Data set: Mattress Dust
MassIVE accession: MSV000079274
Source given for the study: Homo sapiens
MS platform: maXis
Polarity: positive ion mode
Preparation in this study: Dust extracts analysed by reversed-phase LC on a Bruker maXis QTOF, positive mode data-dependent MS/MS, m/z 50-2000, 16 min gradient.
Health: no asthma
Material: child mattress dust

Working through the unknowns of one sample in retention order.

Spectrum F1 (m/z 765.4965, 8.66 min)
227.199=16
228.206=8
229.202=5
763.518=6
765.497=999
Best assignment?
[M+Na]+ of C37H74O14; a weak lead is CCCCCCCCCCCC(=O)OCCOCCOCCOCCOCCOCCOCCOCCOCCOCCOCCOCCOC or something close to it. Likely class: Fatty Acyls. Another ion of the same compound would help confirm this. Estimated probability 0.63.

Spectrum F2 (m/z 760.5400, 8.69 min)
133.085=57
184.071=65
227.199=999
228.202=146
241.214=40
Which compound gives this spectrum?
[M+NH4]+ of C37H74O14; a weak lead is CCCCCCCCCCCC(=O)OCCOCCOCCOCCOCCOCCOCCOCCOCCOCCOCCOCCOC or something close to it. Likely class: Fatty Acyls. Estimated probability 0.63.
Candidates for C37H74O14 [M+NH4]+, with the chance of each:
  CCCCCCCCCCCC(=O)OCCOCCOCCOCCOCCOCCOCCOCCOCCOCCOCCOCCOC 0.63
  not listed 0.37

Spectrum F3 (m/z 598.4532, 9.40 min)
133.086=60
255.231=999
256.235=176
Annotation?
[M+NH4]+ of C30H60O10; probably CCCCCCCCCCCCCC(=O)OCCOCCOCCOCCOCCOCCOCCOCCO or a near isomer. Estimated probability 0.73.
Candidates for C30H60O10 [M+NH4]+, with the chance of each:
  CCCCCCCCCCCCCC(=O)OCCOCCOCCOCCOCCOCCOCCOCCO 0.73
  not listed 0.27

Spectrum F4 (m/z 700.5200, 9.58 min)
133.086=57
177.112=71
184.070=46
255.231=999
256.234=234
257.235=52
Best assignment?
[M+NH4]+ of C35H70O12; a weak lead is CCCCCCCCCCCCCC(=O)OCCOCCOCCOCCOCCOCCOCCOCCOCCOCCOC or something close to it. A better scan would help confirm this. Estimated probability 0.66.
Candidates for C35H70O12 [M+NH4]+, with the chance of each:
  CCCCCCCCCCCCCC(=O)OCCOCCOCCOCCOCCOCCOCCOCCOCCOCCOC 0.66
  not listed 0.34

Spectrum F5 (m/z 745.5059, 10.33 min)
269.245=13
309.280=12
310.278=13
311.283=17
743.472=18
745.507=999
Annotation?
Composition C38H74NaO12+; not identified further. Another ion of the same compound would help confirm this.

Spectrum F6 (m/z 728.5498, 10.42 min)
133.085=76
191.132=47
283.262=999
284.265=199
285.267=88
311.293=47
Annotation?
Formula candidates: C41H79NO7P+, score 0.08.

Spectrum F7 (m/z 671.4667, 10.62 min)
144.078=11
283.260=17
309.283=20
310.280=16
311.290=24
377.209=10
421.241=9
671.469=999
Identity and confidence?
Tentative composition C37H67O10+. Another ion of the same compound would help confirm this.

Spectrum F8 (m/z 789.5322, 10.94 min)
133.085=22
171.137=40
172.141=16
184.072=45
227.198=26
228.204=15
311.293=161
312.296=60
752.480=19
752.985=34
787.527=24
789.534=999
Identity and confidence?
[M+Na]+ of C40H78O13; a weak lead is CCCCCCCCCCCC(=O)OCCOCCOCCOCCOCCOCCOCCOCCOCCOCCOC(=O)CCCCCCC or something close to it. Another ion of the same compound would help confirm this. Estimated probability 0.68.
